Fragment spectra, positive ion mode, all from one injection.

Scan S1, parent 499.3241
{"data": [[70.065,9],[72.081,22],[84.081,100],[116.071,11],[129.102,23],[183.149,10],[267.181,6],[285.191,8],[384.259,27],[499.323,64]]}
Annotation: Best ion formula, uncertain: C23H43N6O6+. Confidence 0.52. Retention time: 202 s.
Assigned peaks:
- 70.065 C4H8N+
- 72.081 C4H10N+
- 84.081 C5H10N+
- 116.071 C5H10NO2+
- 129.102 C6H13N2O+
- 183.149 C10H19N2O+
- 285.191 C13H25N4O3+
- 384.259 C18H34N5O4+
- 499.323 precursor

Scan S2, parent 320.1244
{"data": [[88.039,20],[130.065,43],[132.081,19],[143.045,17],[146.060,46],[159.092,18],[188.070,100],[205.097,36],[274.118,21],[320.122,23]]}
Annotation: [M+H]+ of C15H17N3O5; a weak lead is aspartyltryptophan, NC(CC(=O)O)C(=O)NC(Cc1c[nH]c2ccccc12)C(=O)O or something close to it. Likely class: Carboxylic acids and derivatives. Confidence 0.60. Retention time: 205 s.
Possible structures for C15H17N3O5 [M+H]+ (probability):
- aspartyltryptophan, NC(CC(=O)O)C(=O)NC(Cc1c[nH]c2ccccc12)C(=O)O: 60%
- NC(CC(=O)NC(Cc1c[nH]c2ccccc12)C(=O)O)C(=O)O: 4%
- none of these: 36%
Assigned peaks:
- 88.039 C3H6NO2+
- 130.065 C9H8N+
- 132.081 C9H10N+
- 143.045 C5H7N2O3+
- 146.060 C9H8NO+
- 159.092 C10H11N2+
- 188.070 C11H10NO2+
- 205.097 C11H13N2O2+
- 274.118 C14H16N3O3+ loss of CH2O2
- 320.122 precursor

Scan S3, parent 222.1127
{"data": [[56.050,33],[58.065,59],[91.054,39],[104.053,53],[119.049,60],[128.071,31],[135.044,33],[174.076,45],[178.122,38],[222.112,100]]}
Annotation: Best ion formula, uncertain: C12H16NO3+. Confidence 0.59. Retention time: 206 s.
Assigned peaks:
- 56.050 C3H6N+
- 58.065 C3H8N+
- 91.054 C7H7+
- 119.049 C8H7O+
- 128.071 C6H10NO2+ loss of C6H6O
- 135.044 C8H7O2+ loss of C4H9NO
- 178.122 C11H16NO+ loss of CO2
- 222.112 precursor

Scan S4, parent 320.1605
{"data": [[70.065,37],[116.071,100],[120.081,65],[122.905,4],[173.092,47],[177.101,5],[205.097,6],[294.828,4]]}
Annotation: Likely Phe-Gly-Pro, NC(Cc1ccccc1)C(=O)NCC(=O)N1CCCC1C(=O)O or a close isomer (C16H21N3O4, [M+H]+). Likely class: Carboxylic acids and derivatives. Confidence 0.75. Retention time: 210 s.
Possible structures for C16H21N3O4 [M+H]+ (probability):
- Phe-Gly-Pro, NC(Cc1ccccc1)C(=O)NCC(=O)N1CCCC1C(=O)O: 75%
- none of these: 25%
Assigned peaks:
- 70.065 C4H8N+
- 116.071 C5H10NO2+
- 120.081 C8H10N+
- 173.092 C7H13N2O3+
- 177.101 C10H13N2O+
- 205.097 C11H13N2O2+

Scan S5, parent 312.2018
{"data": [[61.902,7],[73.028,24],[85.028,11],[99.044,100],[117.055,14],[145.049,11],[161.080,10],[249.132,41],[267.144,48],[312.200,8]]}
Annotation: [M+NH4]+ of C13H26O7; a weak lead is CCOC(=O)CCOCCOCCOCCOCCO or something close to it. Likely class: Carboxylic acids and derivatives. Confidence 0.51. Retention time: 212 s.
Possible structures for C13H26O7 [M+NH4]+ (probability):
- CCOC(=O)CCOCCOCCOCCOCCO: 35%
- CCOCCOCCOCCOCCOCCC(=O)O: 24%
- none of these: 41%
Assigned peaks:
- 73.028 C3H5O2+
- 85.028 C4H5O2+
- 99.044 C5H7O2+
- 117.055 C5H9O3+
- 145.049 C6H9O4+
- 161.080 C7H13O4+
- 249.132 C11H21O6+ loss of C2H9NO
- 267.144 C11H23O7+ loss of C2H7N
- 312.200 precursor

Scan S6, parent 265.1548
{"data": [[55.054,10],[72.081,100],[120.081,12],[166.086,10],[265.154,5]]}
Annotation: Likely Valylphenylalanine, CC(C)C(N)C(=O)NC(Cc1ccccc1)C(=O)O or a close isomer (C14H20N2O3, [M+H]+). Likely class: Carboxylic acids and derivatives. Confidence 0.77. Retention time: 213 s.
Possible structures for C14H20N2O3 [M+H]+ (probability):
- Valylphenylalanine, CC(C)C(N)C(=O)NC(Cc1ccccc1)C(=O)O: 77%
- none of these: 23%
Assigned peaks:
- 55.054 C4H7+
- 72.081 C4H10N+
- 120.081 C8H10N+
- 166.086 C9H12NO2+ loss of C5H9NO
- 265.154 precursor

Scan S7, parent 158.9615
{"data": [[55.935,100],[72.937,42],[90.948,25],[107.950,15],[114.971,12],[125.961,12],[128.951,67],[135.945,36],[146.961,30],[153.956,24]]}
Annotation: Reads as inorganic or metal-containing ion. Confidence 0.80. Retention time: 215 s.

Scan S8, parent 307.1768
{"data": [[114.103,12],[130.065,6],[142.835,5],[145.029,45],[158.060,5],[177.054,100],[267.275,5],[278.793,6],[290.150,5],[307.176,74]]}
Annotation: [M+H]+ of C15H22N4O3, probably Feruloyl agmatine, COc1cc(C=CC(=O)NCCCCNC(=N)N)ccc1O. Likely class: Cinnamic acids and derivatives. Confidence 0.75. Retention time: 215 s.
Possible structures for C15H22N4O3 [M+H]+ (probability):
- Feruloyl agmatine, COc1cc(C=CC(=O)NCCCCNC(=N)N)ccc1O: 75%
- none of these: 25%
Assigned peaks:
- 114.103 C5H12N3+ (*CCCCNC(=N)N)
- 130.065 C9H8N+
- 145.029 C9H5O2+
- 158.060 C10H8NO+
- 177.054 C10H9O3+ feruloyl acylium
- 290.150 C15H20N3O3+ loss of NH3
- 307.176 precursor

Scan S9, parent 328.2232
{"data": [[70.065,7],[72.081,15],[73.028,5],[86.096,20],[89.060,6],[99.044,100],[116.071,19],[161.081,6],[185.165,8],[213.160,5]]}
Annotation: Best ion formula, uncertain: C16H30N3O4+. Confidence 0.80. Retention time: 216 s.
Possible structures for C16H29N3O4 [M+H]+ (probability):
- Leu-Val-Pro, CC(C)CC(N)C(=O)NC(C(=O)N1CCCC1C(=O)O)C(C)C: 18%
- Ile-Val-Pro, CCC(C)C(N)C(=O)NC(C(=O)N1CCCC1C(=O)O)C(C)C: 11%
- Val-Ile-Pro, CCC(C)C(NC(=O)C(N)C(C)C)C(=O)N1CCCC1C(=O)O: 6%
- Val-Leu-Pro, CC(C)CC(NC(=O)C(N)C(C)C)C(=O)N1CCCC1C(=O)O: 5%
- none of these: 60%
Assigned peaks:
- 70.065 C4H8N+
- 72.081 C4H10N+
- 73.028 C3H5O2+
- 86.096 C5H12N+
- 99.044 C5H7O2+
- 116.071 C5H10NO2+
- 161.081 C7H13O4+
- 185.165 C10H21N2O+
- 213.160 C11H21N2O2+

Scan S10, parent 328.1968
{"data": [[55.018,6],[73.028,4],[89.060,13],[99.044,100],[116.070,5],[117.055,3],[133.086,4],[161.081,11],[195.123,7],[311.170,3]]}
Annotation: Tentatively O=C(O)CCOCCOCCOCCOCCOCCO (C13H26O8, [M+NH4]+). Likely class: Carboxylic acids and derivatives. Confidence 0.58. Retention time: 219 s.
Possible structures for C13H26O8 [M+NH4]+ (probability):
- O=C(O)CCOCCOCCOCCOCCOCCO: 58%
- none of these: 42%
Assigned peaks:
- 55.018 C3H3O+
- 73.028 C3H5O2+
- 89.060 C4H9O2+
- 99.044 C5H7O2+
- 133.086 C6H13O3+
- 161.081 C7H13O4+
- 195.123 C8H19O5+

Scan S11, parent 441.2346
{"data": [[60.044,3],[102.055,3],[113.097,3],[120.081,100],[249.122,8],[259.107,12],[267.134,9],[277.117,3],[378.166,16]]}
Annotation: Best ion formula, uncertain: C20H33N4O7+. Another ion of the same compound would help confirm this. Confidence 0.80. Retention time: 226 s.
Assigned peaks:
- 120.081 C8H10N+
- 249.122 C13H17N2O3+
- 267.134 C13H19N2O4+
- 378.166 C18H24N3O6+ loss of C2H9NO

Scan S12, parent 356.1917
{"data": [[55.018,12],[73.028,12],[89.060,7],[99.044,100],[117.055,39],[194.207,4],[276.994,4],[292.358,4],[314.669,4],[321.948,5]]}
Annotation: Tentatively O=C(O)CCOCCOCCOCCOCCOCCC(=O)O (C14H26O9, [M+NH4]+). Likely class: Carboxylic acids and derivatives. Confidence 0.51. Retention time: 228 s.
Possible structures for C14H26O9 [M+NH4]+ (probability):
- O=C(O)CCOCCOCCOCCOCCOCCC(=O)O: 51%
- none of these: 49%
Assigned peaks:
- 55.018 C3H3O+
- 73.028 C3H5O2+
- 89.060 C4H9O2+
- 99.044 C5H7O2+
- 117.055 C5H9O3+

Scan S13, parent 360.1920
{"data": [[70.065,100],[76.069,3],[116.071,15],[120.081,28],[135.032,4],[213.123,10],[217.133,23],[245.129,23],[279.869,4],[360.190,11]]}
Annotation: Likely Phe-Pro-Pro, NC(Cc1ccccc1)C(=O)N1CCCC1C(=O)N1CCCC1C(=O)O or a close isomer (C19H25N3O4, [M+H]+). Likely class: Polypeptides. Confidence 0.73. Retention time: 229 s.
Possible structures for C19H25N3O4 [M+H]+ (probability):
- Phe-Pro-Pro, NC(Cc1ccccc1)C(=O)N1CCCC1C(=O)N1CCCC1C(=O)O: 73%
- none of these: 27%
Assigned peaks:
- 70.065 C4H8N+
- 116.071 C5H10NO2+
- 120.081 C8H10N+
- 213.123 C10H17N2O3+
- 217.133 C13H17N2O+
- 245.129 C14H17N2O2+
- 360.190 precursor

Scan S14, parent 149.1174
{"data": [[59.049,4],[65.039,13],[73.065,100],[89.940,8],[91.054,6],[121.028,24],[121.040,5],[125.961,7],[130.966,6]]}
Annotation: Likely formula C7H16O3 ([M+H]+, ion C7H17O3+). Likely class: Organooxygen compounds. Confidence 0.76. Retention time: 229 s.
Assigned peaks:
- 65.039 C5H5+ loss of C2H12O3
- 73.065 C4H9O+ loss of C3H8O2

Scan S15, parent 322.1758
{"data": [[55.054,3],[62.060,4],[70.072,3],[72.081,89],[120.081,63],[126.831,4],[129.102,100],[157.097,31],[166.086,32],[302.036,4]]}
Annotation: [M+H]+ of C16H23N3O4; a weak lead is Val-Gly-Phe, CC(C)C(N)C(=O)NCC(=O)NC(Cc1ccccc1)C(=O)O or something close to it. Likely class: Polypeptides. Confidence 0.68. Retention time: 232 s.
Possible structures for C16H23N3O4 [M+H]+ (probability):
- Val-Gly-Phe, CC(C)C(N)C(=O)NCC(=O)NC(Cc1ccccc1)C(=O)O: 68%
- none of these: 32%
Assigned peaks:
- 62.060 C2H8NO+
- 72.081 C4H10N+
- 120.081 C8H10N+
- 129.102 C6H13N2O+
- 157.097 C7H13N2O2+
- 166.086 C9H12NO2+

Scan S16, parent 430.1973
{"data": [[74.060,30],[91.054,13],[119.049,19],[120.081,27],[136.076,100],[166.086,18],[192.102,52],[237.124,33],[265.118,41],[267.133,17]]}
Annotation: Likely Tyr-Thr-Phe, CC(O)C(NC(=O)C(N)Cc1ccc(O)cc1)C(=O)NC(Cc1ccccc1)C(=O)O or a close isomer (C22H27N3O6, [M+H]+). Likely class: Carboxylic acids and derivatives. Confidence 0.75. Retention time: 233 s.
Possible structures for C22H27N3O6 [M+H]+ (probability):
- Tyr-Thr-Phe, CC(O)C(NC(=O)C(N)Cc1ccc(O)cc1)C(=O)NC(Cc1ccccc1)C(=O)O: 75%
- none of these: 25%
Assigned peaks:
- 74.060 C3H8NO+
- 91.054 C7H7+
- 119.049 C8H7O+
- 120.081 C8H10N+
- 136.076 C8H10NO+
- 166.086 C9H12NO2+
- 192.102 C11H14NO2+
- 237.124 C12H17N2O3+
- 265.118 C13H17N2O4+
- 267.133 C13H19N2O4+

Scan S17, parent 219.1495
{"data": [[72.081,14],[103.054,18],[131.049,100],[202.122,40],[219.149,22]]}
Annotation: Tentatively Cinnamoyl putrescin, NCCCCNC(=O)C=Cc1ccccc1 (C13H18N2O, [M+H]+). Likely class: Cinnamic acids and derivatives. Confidence 0.67. Retention time: 234 s.
Possible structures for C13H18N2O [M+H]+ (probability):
- Cinnamoyl putrescin, NCCCCNC(=O)C=Cc1ccccc1: 67%
- none of these: 33%
Assigned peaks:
- 72.081 C4H10N+
- 103.054 C8H7+
- 131.049 C9H7O+ loss of C4H12N2
- 202.122 C13H16NO+ loss of NH3
- 219.149 precursor

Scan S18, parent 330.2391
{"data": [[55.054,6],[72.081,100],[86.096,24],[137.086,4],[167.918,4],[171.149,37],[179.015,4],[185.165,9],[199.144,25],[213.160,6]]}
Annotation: Likely formula C16H31N3O4 ([M+H]+, ion C16H32N3O4+). Confidence 0.98. Retention time: 235 s.
Possible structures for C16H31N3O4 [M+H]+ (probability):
- Val-Val-Leu, CC(C)CC(NC(=O)C(NC(=O)C(N)C(C)C)C(C)C)C(=O)O: 29%
- Val-Val-Ile, CCC(C)C(NC(=O)C(NC(=O)C(N)C(C)C)C(C)C)C(=O)O: 18%
- none of these: 53%
Assigned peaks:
- 55.054 C4H7+
- 72.081 C4H10N+
- 86.096 C5H12N+
- 171.149 C9H19N2O+
- 185.165 C10H21N2O+
- 199.144 C10H19N2O2+
- 213.160 C11H21N2O2+

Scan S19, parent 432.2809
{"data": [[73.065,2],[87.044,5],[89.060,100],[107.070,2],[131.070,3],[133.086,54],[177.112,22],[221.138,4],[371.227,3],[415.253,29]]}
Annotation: [M+NH4]+ of C18H38O10, probably Nonaethylene glycol, OCCOCCOCCOCCOCCOCCOCCOCCOCCO. Likely class: Organooxygen compounds. Confidence 0.88. Retention time: 237 s.
Possible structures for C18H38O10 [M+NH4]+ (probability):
- Nonaethylene glycol, OCCOCCOCCOCCOCCOCCOCCOCCOCCO: 88%
- none of these: 12%
Assigned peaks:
- 87.044 C4H7O2+
- 89.060 C4H9O2+ (*CCOCCO)
- 133.086 C6H13O3+ (*CCOCCOCCO)
- 177.112 C8H17O4+ (*CCOCCOCCOCCO)
- 415.253 C18H39O10+ loss of NH3

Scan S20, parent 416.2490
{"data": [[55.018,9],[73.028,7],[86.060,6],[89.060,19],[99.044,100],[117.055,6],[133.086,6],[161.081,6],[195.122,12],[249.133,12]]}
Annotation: Likely formula C17H34O10 ([M+NH4]+, ion C17H38NO10+). Confidence 0.89. Retention time: 238 s.
Possible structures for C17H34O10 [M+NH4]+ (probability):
- O=C(O)CCOCCOCCOCCOCCOCCOCCOCCO: 26%
- O=C(CCOCCOCCOCCOCCOCCOCCO)OCCO (in silico): 5%
- O=C(CCOCCOCCOCCOCCO)OCCOCCOCCO (in silico): 3%
- none of these: 66%
Assigned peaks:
- 55.018 C3H3O+
- 73.028 C3H5O2+
- 89.060 C4H9O2+
- 99.044 C5H7O2+
- 117.055 C5H9O3+
- 133.086 C6H13O3+
- 161.081 C7H13O4+
- 195.122 C8H19O5+

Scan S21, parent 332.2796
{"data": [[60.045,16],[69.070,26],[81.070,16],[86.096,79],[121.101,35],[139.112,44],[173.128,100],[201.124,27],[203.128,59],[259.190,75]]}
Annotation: Ion formula C18H38NO4+; adduct and structure open. Likely class: Fatty Acyls. Confidence 0.99. Retention time: 238 s.
Assigned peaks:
- 69.070 C5H9+
- 81.070 C6H9+
- 121.101 C9H13+
- 139.112 C9H15O+
- 203.128 C10H19O4+
- 259.190 C14H27O4+ loss of C4H11N

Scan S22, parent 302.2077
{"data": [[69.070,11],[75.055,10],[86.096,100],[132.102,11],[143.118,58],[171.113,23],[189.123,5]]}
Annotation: [M+H]+ of C14H27N3O4; a weak lead is Gly-Leu-Ile, CCC(C)C(NC(=O)C(CC(C)C)NC(=O)CN)C(=O)O or something close to it. Confidence 0.50. Retention time: 239 s.
Possible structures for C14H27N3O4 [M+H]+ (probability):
- Gly-Ile-Ile, CCC(C)C(NC(=O)C(NC(=O)CN)C(C)CC)C(=O)O: 17%
- Gly-Leu-Ile, CCC(C)C(NC(=O)C(CC(C)C)NC(=O)CN)C(=O)O: 5%
- Gly-Ile-Leu, CCC(C)C(NC(=O)CN)C(=O)NC(CC(C)C)C(=O)O: 4%
- none of these: 74%
Assigned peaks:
- 69.070 C5H9+
- 75.055 C2H7N2O+
- 86.096 C5H12N+
- 132.102 C6H14NO2+
- 143.118 C7H15N2O+
- 171.113 C8H15N2O2+
- 189.123 C8H17N2O3+

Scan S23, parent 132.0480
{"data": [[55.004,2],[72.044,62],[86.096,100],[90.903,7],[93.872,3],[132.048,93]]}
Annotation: Best ion formula, uncertain: C5H10NOS+. A better scan would help confirm this. Retention time: 242 s.

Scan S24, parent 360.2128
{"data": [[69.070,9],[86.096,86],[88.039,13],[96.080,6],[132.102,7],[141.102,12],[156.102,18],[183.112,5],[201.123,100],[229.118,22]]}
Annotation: [M+H]+ of C16H29N3O6; a weak lead is Asp-Leu-Ile, CCC(C)C(NC(=O)C(CC(C)C)NC(=O)C(N)CC(=O)O)C(=O)O or something close to it. Likely class: Polypeptides. Confidence 0.51. Retention time: 242 s.
Possible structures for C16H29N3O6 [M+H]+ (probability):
- Asp-Ile-Ile, CCC(C)C(NC(=O)C(NC(=O)C(N)CC(=O)O)C(C)CC)C(=O)O: 11%
- Asp-Leu-Ile, CCC(C)C(NC(=O)C(CC(C)C)NC(=O)C(N)CC(=O)O)C(=O)O: 8%
- Asp-Leu-Leu, CC(C)CC(NC(=O)C(CC(C)C)NC(=O)C(N)CC(=O)O)C(=O)O: 7%
- Asp-Ile-Leu, CCC(C)C(NC(=O)C(N)CC(=O)O)C(=O)NC(CC(C)C)C(=O)O: 7%
- none of these: 67%
Assigned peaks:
- 69.070 C5H9+
- 86.096 C5H12N+
- 88.039 C3H6NO2+
- 96.080 C6H10N+
- 132.102 C6H14NO2+
- 141.102 C7H13N2O+
- 156.102 C8H14NO2+
- 183.112 C9H15N2O2+
- 201.123 C9H17N2O3+
- 229.118 C10H17N2O4+

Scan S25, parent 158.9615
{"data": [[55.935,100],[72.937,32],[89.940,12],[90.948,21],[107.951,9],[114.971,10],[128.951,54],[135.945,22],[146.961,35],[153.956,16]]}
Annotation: Reads as inorganic or metal-containing ion. Confidence 0.80. Retention time: 245 s.

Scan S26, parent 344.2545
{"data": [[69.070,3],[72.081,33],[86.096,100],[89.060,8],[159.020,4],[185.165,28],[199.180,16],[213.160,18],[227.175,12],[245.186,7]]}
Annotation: [M+H]+ of C17H33N3O4; a weak lead is Val-Leu-Ile, CCC(C)C(NC(=O)C(CC(C)C)NC(=O)C(N)C(C)C)C(=O)O or something close to it. Likely class: Polypeptides. Confidence 0.51. Retention time: 247 s.
Assigned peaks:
- 72.081 C4H10N+
- 86.096 C5H12N+
- 185.165 C10H21N2O+
- 199.180 C11H23N2O+
- 213.160 C11H21N2O2+
- 227.175 C12H23N2O2+
- 245.186 C12H25N2O3+ loss of C5H9NO

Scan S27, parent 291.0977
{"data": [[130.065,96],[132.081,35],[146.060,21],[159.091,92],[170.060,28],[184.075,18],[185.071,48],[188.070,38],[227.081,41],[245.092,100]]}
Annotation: Tentatively Malonyltryptophan, O=C(O)CC(=O)NC(Cc1c[nH]c2ccccc12)C(=O)O (C14H14N2O5, [M+H]+). Likely class: Carboxylic acids and derivatives. Confidence 0.68. Retention time: 248 s.
Possible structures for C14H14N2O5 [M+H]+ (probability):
- Malonyltryptophan, O=C(O)CC(=O)NC(Cc1c[nH]c2ccccc12)C(=O)O: 68%
- none of these: 32%
Assigned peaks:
- 130.065 C9H8N+
- 132.081 C9H10N+
- 146.060 C9H8NO+
- 159.091 C10H11N2+
- 170.060 C11H8NO+
- 184.075 C12H10NO+
- 185.071 C11H9N2O+
- 188.070 C11H10NO2+
- 227.081 C13H11N2O2+ loss of CH2O2 + H2O
- 245.092 C13H13N2O3+ loss of CH2O2

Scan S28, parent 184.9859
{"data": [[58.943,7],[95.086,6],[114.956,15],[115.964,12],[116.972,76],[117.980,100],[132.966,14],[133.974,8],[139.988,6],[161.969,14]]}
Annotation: Reads as inorganic or metal-containing ion. Confidence 0.80. Retention time: 254 s.

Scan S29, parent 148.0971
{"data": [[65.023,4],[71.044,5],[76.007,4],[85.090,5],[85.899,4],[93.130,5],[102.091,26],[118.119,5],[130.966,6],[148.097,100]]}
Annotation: Ion formula C6H14NO3+; adduct and structure open. Retention time: 260 s.

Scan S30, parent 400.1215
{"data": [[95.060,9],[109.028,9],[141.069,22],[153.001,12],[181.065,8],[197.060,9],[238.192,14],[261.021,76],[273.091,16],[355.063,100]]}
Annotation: Best ion formula, uncertain: C21H22NO5S+. Confidence 0.77. Retention time: 261 s.
Assigned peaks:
- 109.028 C6H5O2+
- 141.069 C11H9+
- 153.001 C7H5O2S+
- 181.065 C13H9O+
- 197.060 C13H9O2+
- 261.021 C13H9O4S+
- 273.091 C19H13O2+
- 355.063 C19H15O5S+ loss of C2H7N

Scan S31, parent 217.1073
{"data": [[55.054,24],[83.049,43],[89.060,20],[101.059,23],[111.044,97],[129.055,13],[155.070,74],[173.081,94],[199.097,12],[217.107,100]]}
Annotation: Tentatively Lactone G (AA-DEG), O=C1CCCCC(=O)OCCOCCO1 (C10H16O5, [M+H]+). Confidence 0.61. Retention time: 262 s.
Possible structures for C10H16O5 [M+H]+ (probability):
- Lactone G (AA-DEG), O=C1CCCCC(=O)OCCOCCO1: 61%
- none of these: 39%
Assigned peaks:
- 55.054 C4H7+
- 83.049 C5H7O+
- 89.060 C4H9O2+
- 101.059 C5H9O2+
- 111.044 C6H7O2+
- 129.055 C6H9O3+ loss of C4H8O2
- 155.070 C8H11O3+ loss of C2H6O2
- 173.081 C8H13O4+ loss of C2H4O
- 199.097 C10H15O4+ loss of H2O
- 217.107 precursor

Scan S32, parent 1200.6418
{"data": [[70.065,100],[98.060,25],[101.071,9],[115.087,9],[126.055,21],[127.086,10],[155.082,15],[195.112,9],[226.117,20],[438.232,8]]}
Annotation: Best ion formula, uncertain: C59H86N13O14+. Confidence 0.53. Retention time: 263 s.
Assigned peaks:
- 70.065 C4H8N+
- 98.060 C5H8NO+
- 101.071 C4H9N2O+
- 115.087 C5H11N2O+
- 126.055 C6H8NO2+
- 127.086 C6H11N2O+
- 155.082 C7H11N2O2+
- 195.112 C10H15N2O2+
- 226.117 C8H14N6O2+•

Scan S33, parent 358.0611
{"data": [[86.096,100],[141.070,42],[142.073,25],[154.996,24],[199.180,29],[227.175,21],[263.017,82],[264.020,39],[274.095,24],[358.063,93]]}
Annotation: Reads as metal adduct ion. Confidence 0.66. Retention time: 263 s.

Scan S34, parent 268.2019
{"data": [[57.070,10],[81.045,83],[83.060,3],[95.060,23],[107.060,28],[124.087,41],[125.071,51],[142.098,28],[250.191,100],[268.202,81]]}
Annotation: Tentatively CCCCCCCC(=O)NC(CO)Cc1cnc[nH]1 (C14H25N3O2, [M+H]+). Likely class: Fatty Acyls. Confidence 0.64. Retention time: 263 s.
Possible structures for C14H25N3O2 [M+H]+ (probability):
- CCCCCCCC(=O)NC(CO)Cc1cnc[nH]1: 64%
- none of these: 36%
Assigned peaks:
- 57.070 C4H9+
- 81.045 C4H5N2+
- 95.060 C5H7N2+
- 107.060 C6H7N2+
- 124.087 C6H10N3+
- 125.071 C6H9N2O+
- 142.098 C6H12N3O+
- 250.191 C14H24N3O+ loss of H2O
- 268.202 precursor

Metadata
Organism or sample type: Homo sapiens
MS platform: Q Exactive
Clinical group: cystic fibrosis
Project: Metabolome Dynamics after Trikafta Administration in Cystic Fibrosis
Tags: Cystic fibrosis, TRIKAFTA
MassIVE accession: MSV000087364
